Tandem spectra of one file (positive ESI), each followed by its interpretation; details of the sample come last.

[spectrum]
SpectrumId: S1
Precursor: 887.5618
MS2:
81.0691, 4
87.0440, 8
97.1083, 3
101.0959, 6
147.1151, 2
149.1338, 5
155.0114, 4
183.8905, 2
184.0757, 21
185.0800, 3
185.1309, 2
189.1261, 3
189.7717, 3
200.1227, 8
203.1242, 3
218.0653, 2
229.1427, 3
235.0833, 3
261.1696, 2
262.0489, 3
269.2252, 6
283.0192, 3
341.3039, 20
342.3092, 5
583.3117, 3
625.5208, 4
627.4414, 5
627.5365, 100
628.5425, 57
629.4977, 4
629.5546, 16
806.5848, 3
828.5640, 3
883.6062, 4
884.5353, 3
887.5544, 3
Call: A weak lead: PI 38:4, C47H83O13P, [M+H]+. Confidence 0.52. Retention 12.0 min.
Peaks: 87.0440 C4H7O2+ | 101.0959 C6H13O+ | 149.1338 C11H17+ | 269.2252 C20H29+ | 341.3039 C21H41O3+ | 627.4414 C35H64O7P+ | 627.5365 C41H71O4+ | 629.4977 C36H69O8+ | 629.5546 C41H73O4+

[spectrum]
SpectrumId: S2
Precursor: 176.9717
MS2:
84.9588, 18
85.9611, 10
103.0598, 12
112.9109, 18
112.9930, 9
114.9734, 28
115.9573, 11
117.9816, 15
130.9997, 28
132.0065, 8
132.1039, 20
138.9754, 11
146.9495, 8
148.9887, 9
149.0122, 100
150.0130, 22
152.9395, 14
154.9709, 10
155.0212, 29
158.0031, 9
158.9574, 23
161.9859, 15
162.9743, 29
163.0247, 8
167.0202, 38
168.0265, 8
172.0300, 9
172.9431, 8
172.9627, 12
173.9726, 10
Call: Best ion formula, uncertain: CH7O6P2+. Some main peaks are unassigned, so the spectrum may be mixed. Retention 13.6 min.

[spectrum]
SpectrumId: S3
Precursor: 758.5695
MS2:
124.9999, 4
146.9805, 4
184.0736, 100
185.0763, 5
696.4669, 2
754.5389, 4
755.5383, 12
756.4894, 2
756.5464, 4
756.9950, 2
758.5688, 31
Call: A weak lead: PC 34:2, C42H80NO8P, [M+H]+. Confidence 0.52. Retention 12.5 min.
Peaks: 124.9999 C2H6O4P+ | 184.0736 C5H15NO4P+ | 758.5688 precursor

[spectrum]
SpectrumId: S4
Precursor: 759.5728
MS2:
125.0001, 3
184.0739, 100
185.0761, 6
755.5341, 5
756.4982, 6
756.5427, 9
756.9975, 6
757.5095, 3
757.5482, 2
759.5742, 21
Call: Likely the lipid PC 34:2 (C42H80NO8P, [M+H]+). The selected precursor is its M+1 isotope peak. Confidence 0.88. Retention 12.5 min.

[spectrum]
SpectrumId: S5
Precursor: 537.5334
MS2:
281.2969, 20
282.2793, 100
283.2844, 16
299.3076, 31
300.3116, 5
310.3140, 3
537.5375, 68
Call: [M+H]+ of C34H68N2O2; a weak lead is N-[2-(hexadecanoylamino)ethyl]hexadecanamide, CCCCCCCCCCCCCCCC(=O)NCCNC(=O)CCCCCCCCCCCCCCC or something close to it. This scan alone may not settle the call. Confidence 0.70. Retention 11.8 min.
Peaks: 281.2969 C18H37N2+ | 282.2793 C18H36NO+ | 299.3076 C18H39N2O+ | 537.5375 precursor
Chance of each structure for C34H68N2O2 [M+H]+: N-[2-(hexadecanoylamino)ethyl]hexadecanamide, CCCCCCCCCCCCCCCC(=O)NCCNC(=O)CCCCCCCCCCCCCCC 0.70 | something else 0.30

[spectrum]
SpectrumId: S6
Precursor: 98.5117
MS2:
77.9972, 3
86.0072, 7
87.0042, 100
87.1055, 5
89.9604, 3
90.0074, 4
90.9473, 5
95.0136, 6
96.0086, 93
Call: No confident formula. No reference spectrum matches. Retention 13.5 min.

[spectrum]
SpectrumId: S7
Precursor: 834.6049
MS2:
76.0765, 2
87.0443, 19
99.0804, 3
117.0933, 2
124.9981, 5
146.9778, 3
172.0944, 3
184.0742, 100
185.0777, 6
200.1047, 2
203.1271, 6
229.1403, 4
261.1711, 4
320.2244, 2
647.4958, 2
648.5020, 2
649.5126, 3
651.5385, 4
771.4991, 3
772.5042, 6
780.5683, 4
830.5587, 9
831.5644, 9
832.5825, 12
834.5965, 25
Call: Likely the lipid PC 40:6 (C48H84NO8P, [M+H]+). Confidence 0.79. Retention 13.0 min.
Peaks: 87.0443 C4H7O2+ | 184.0742 C5H15NO4P+ | 203.1271 C10H19O4+ | 834.5965 precursor

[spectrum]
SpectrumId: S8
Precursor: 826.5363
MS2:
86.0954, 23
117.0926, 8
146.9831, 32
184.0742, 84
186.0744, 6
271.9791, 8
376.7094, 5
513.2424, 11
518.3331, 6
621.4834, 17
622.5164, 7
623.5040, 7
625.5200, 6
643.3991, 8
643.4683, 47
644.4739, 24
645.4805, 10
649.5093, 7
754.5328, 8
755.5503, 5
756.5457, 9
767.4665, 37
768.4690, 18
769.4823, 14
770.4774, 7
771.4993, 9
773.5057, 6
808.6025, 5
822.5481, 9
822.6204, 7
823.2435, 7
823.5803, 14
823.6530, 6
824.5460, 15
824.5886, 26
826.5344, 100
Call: Best ion formula, uncertain: C46H78NNaO8P+. Class: Glycerophospholipids. Confidence 0.74. Retention 13.1 min.
Peaks: 86.0954 C5H12N+ | 146.9831 C2H5NaO4P+ | 186.0744 C6H13NNaO4+ | 513.2424 C27H39NaO6P+ | 767.4665 C43H69NaO8P+ (C3H9N lost) | 769.4823 C43H71NaO8P+ (C3H7N lost) | 770.4774 C42H70NNaO8P+ (C4H8 lost) | 773.5057 C43H75NaO8P+ (C3H3N lost) | 826.5344 precursor

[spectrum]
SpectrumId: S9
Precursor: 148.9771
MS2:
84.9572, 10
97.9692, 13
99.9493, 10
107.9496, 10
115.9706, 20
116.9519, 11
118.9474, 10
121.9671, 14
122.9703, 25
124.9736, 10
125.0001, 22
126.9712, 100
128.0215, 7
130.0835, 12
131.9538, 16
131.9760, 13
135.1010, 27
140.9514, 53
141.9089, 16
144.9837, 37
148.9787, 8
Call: Precursor loses HCN to 121.9671, CH4O to 116.9519. No confident formula. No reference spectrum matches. Retention 13.6 min.

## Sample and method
Species: Mus musculus
MS platform: Bruker impact HD (Q-TOF)
Run details: material: fetal liver; time: embryonic day 17.5
Dataset: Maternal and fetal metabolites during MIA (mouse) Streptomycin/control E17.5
